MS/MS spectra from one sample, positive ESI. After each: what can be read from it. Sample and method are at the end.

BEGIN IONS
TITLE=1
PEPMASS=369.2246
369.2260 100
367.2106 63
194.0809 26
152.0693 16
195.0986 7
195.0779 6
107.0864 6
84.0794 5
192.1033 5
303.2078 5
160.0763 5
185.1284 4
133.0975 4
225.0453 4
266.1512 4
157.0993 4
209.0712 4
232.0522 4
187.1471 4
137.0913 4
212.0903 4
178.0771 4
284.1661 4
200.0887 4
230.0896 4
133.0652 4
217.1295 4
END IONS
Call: Best ion formula, uncertain: C18H34NaO6+. A better scan would help confirm this. Eluted at 3.9 min.

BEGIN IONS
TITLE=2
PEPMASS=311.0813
156.0768 100 C6H10N3O2+ (*Nc1cc(OC)nc(OC)n1)
108.0444 41 C6H6NO+
156.0114 36 C6H6NO2S+ (*S(=O)(=O)c1ccc(N)cc1)
92.0496 18 C6H6N+ (*c1ccc(N)cc1)
311.0811 13 C12H15N4O4S+ (precursor)
154.0610 12 C6H8N3O2+ (*Nc1cc(OC)nc(OC)n1)
245.1034 10 C12H13N4O2+ (H2O2S lost)
173.0585 10
218.0232 8 C6H8N3O4S+ (*S(=O)(=O)Nc1cc(OC)nc(OC)n1)
155.0686 7
157.0800 6
141.0533 5
230.0796 5
127.0500 4
109.0474 2
157.0137 2
157.0491 2
93.0549 2
END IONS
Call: Likely Sulfadimethoxine, COc1cc(NS(=O)(=O)c2ccc(N)cc2)nc(OC)n1 (C12H14N4O4S, [M+H]+). Estimated probability 0.79. Eluted at 3.9 min.
Chance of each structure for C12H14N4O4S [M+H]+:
  Sulfadimethoxine, COc1cc(NS(=O)(=O)c2ccc(N)cc2)nc(OC)n1, p=79%
  sulphamoprine, COc1cc(OC)nc(NS(=O)(=O)c2ccc(N)cc2)n1, p=9%
  Sulfadoxine, COc1ncnc(NS(=O)(=O)c2ccc(N)cc2)c1OC, p=5%
  other, p=7%

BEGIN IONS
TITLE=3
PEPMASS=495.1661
423.1232 100 C27H19O5+ (H8O4 lost)
424.1263 28
413.1386 27 C26H21O5+ (CH6O4 lost)
395.1275 21 C26H19O4+
459.1444 14 C27H23O7+ (2 H2O lost)
441.1332 11 C27H21O6+ (3 H2O lost)
414.1417 8
425.1269 7
251.0701 7 C16H11O3+
381.1115 6 C25H17O4+
396.1324 6
353.1192 6 C24H17O3+
371.1287 6 C24H19O4+
405.1108 5 C27H17O4+ (H10O5 lost)
367.1357 5
442.1362 5
387.1013 4
460.1498 4
259.0849 4
493.2866 3
253.0841 3
377.1169 3
223.0750 3
277.0982 3
431.1506 2
325.1223 2
252.0772 2
363.1012 2
END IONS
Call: Best ion formula, uncertain: C27H27O9+. Estimated probability 0.52. Eluted at 3.9 min.

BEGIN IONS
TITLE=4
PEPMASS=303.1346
257.1294 100 C15H17N2O2+ (CH2O2 lost)
229.1338 47 C14H17N2O+ (C2H2O3 lost)
243.1132 34 C14H15N2O2+ (C2H4O2 lost)
215.0817 33 C12H11N2O2+ (C4H8O2 lost)
229.0980 27 C13H13N2O2+ (C3H6O2 lost)
285.1271 24
258.1305 22
187.0870 18 C11H11N2O+
242.1018 18
214.1208 15
212.1080 15 C14H14NO+ (C2H5NO3 lost)
228.0896 15 C13H12N2O2+•
227.0826 14 C13H11N2O2+ (C3H8O2 lost)
200.0974 14
241.0961 12 C14H13N2O2+ (C2H6O2 lost)
149.0988 11
215.1159 10
171.1122 10 C8H15N2O2+
216.0845 10
185.0811 10 C9H13O4+
214.0753 9
213.0661 9 C12H9N2O2+ (C4H10O2 lost)
123.0812 9 C8H11O+
105.0704 9 C8H9+
286.1816 8
213.1011 8 C13H13N2O+ (C3H6O3 lost)
144.0854 8
107.0474 8
END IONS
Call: Ion C16H19N2O4+, likely [M+H]+ of C16H18N2O4; structure open. A better scan would help confirm this. Estimated probability 0.91. Eluted at 4.0 min.
Chance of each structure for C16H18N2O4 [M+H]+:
  C=CC1=C(C)C(=O)NC1=CC1=C(C)C(CCC(=O)O)C(=O)N1, p=13%
  C=CC1=C(C)C(=CC2=C(C)C(CCC(=O)O)C(=O)N2)NC1=O, p=12%
  other, p=75%

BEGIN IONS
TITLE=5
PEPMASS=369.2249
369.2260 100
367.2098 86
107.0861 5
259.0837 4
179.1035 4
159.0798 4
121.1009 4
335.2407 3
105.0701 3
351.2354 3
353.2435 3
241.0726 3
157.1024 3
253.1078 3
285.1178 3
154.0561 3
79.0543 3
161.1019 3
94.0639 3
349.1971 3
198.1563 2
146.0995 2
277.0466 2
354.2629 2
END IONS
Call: Best ion formula, uncertain: C18H34NaO6+. A better scan would help confirm this. Eluted at 4.0 min.

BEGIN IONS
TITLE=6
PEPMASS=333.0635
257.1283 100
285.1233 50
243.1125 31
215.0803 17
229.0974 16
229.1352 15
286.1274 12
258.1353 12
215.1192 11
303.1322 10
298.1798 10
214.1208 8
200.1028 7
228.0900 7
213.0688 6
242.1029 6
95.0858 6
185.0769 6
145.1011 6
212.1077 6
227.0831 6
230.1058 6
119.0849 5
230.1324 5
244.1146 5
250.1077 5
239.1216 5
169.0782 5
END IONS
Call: The ion is C12H14N4NaO4S+. Another ion of the same compound would help confirm this. Some main peaks are unassigned, so the spectrum may be mixed. Eluted at 4.0 min.

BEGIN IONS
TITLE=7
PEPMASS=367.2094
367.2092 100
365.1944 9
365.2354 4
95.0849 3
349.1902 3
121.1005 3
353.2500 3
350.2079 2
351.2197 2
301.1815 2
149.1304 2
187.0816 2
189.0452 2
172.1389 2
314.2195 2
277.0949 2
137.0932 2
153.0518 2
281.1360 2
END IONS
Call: Best ion formula, uncertain: C18H32NaO6+. Eluted at 4.0 min.

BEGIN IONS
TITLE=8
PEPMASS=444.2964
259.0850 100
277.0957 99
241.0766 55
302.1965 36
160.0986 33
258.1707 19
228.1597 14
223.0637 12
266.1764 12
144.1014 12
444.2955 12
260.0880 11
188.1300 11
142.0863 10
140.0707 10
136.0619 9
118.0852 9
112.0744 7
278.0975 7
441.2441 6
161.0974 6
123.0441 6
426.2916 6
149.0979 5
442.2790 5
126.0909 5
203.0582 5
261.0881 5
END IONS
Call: Best ion formula, uncertain: C23H42NO7+. A better scan would help confirm this. Some main peaks are unassigned, so the spectrum may be mixed. Eluted at 4.0 min.

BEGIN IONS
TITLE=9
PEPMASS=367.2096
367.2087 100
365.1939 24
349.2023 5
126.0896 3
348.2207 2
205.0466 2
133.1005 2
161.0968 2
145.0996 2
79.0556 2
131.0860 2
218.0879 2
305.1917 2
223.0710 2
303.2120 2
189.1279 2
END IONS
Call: Best ion formula, uncertain: C18H32NaO6+. A better scan would help confirm this. Eluted at 4.0 min.

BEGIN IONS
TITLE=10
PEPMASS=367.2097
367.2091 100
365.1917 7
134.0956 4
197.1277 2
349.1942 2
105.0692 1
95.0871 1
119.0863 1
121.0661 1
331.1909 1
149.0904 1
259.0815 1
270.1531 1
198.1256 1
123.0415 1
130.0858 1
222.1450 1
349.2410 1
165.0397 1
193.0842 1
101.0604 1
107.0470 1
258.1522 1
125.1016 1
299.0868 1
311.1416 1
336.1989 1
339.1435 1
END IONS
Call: Best ion formula, uncertain: C18H32NaO6+. A better scan would help confirm this. Eluted at 4.1 min.

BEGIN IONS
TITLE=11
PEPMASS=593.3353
593.3308 100 C33H45N4O6+ (precursor)
468.2502 99
344.1740 80 C22H22N3O+
345.1795 71 C19H25N2O4+
469.2560 47
470.2621 44 C26H36N3O5+
343.1661 40 C19H23N2O4+
346.1855 17
367.2100 16
262.1291 12 C11H20NO6+
471.2706 10 C26H37N3O5+•
285.1603 10 C17H21N2O2+
591.3289 10
422.2352 9 C26H32NO4+
368.2183 7 C18H30N3O5+
126.0909 7 C7H12NO+
466.2282 7
84.0827 6
381.1634 6
148.0596 6 C5H10NO4+
130.0821 5
180.0988 5 C5H14N3O4+
590.3104 5
325.1636 5
236.0711 5 C15H10NO2+
273.1653 5 C21H21+
140.0750 5
314.1259 5
END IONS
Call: Ion C33H45N4O6+, likely [M+H]+ of C33H44N4O6; structure open. Likely class: Tetrapyrroles and derivatives. Estimated probability 0.83. Eluted at 4.2 min.
Chance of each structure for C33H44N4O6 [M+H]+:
  CCC1=C(C)C(=O)NC1CC1=NC(=Cc2[nH]c(CC3NC(=O)C(CC)C3C)c(C)c2CCC(=O)O)C(CCC(=O)O)=C1C (in silico), p=12%
  CCC=C(C)C(Cc1[nH]c(C=C2N=C(CC3NC(=O)C(C)=C3CC)C(C)=C2CCC(=O)O)c(CCC(=O)O)c1C)NC=O, p=4%
  other, p=84%

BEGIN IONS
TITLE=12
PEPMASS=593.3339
344.1732 100 C19H24N2O4+•
593.3325 42 C33H45N4O6+ (precursor)
343.1672 42
468.2493 28 C26H34N3O5+
345.1778 26
469.2553 24 C28H37O6+
470.2635 7 C26H36N3O5+
367.2130 6
346.1802 5
368.2137 3
591.3088 2
END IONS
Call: Ion C33H45N4O6+, likely [M+H]+ of C33H44N4O6; structure open. Likely class: Tetrapyrroles and derivatives. Estimated probability 0.86. Eluted at 4.2 min.
Chance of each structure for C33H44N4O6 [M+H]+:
  CCC1=C(C)C(=O)NC1CC1=NC(=Cc2[nH]c(CC3NC(=O)C(CC)C3C)c(C)c2CCC(=O)O)C(CCC(=O)O)=C1C (in silico), p=12%
  CCC=C(C)C(Cc1[nH]c(C=C2N=C(CC3NC(=O)C(C)=C3CC)C(C)=C2CCC(=O)O)c(CCC(=O)O)c1C)NC=O, p=4%
  other, p=84%

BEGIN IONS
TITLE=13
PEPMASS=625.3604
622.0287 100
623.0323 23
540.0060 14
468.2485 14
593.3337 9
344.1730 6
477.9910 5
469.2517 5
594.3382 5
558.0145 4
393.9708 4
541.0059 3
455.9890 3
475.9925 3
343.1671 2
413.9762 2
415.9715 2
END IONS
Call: The ion is C34H49N4O7+. A better scan would help confirm this. Some main peaks are unassigned, so the spectrum may be mixed. Eluted at 4.2 min.

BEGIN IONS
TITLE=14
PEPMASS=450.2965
450.2982 100 C24H40N3O5+ (precursor)
110.0712 45 C5H8N3+
156.0766 26 C6H10N3O2+
404.2918 25 C23H38N3O3+ (CH2O2 lost)
405.2893 13
136.0613 8 C4H10NO4+
433.2701 7 C24H37N2O5+ (NH3 lost)
125.0965 6 C8H13O+
406.3065 5 C23H40N3O3+ (CO2 lost)
290.2141 4
448.2766 4
112.0880 4
389.2828 4
121.1026 4
160.0947 4
306.2132 4
119.0845 3 C9H11+
133.1007 3 C10H13+
125.0709 3 C6H9N2O+
95.0590 3
432.2989 3
137.0928 3 C4H13N2O3+
165.0903 3 C10H13O2+
298.1790 3
81.0703 3 C6H9+
288.1966 3 C18H26NO2+
99.0446 2 C5H7O2+
403.2486 2
END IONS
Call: Ion C24H40N3O5+, likely [M+H]+ of C24H39N3O5; structure open. Estimated probability 0.84. Eluted at 4.2 min.

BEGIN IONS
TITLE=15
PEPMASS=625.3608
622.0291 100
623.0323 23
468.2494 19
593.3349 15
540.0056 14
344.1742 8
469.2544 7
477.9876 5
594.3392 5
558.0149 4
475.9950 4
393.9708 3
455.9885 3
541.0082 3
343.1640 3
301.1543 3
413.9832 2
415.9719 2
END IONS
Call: Best ion formula, uncertain: C34H49N4O7+. A better scan would help confirm this. Some main peaks are unassigned, so the spectrum may be mixed. Eluted at 4.3 min.

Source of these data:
Organism: Ceratotherium simum simum
Acquired on: maXis
Preparation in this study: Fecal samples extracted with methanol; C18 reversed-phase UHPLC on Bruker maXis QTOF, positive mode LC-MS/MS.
Material: feces
Method: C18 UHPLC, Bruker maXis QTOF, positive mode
Extract: methanol
Data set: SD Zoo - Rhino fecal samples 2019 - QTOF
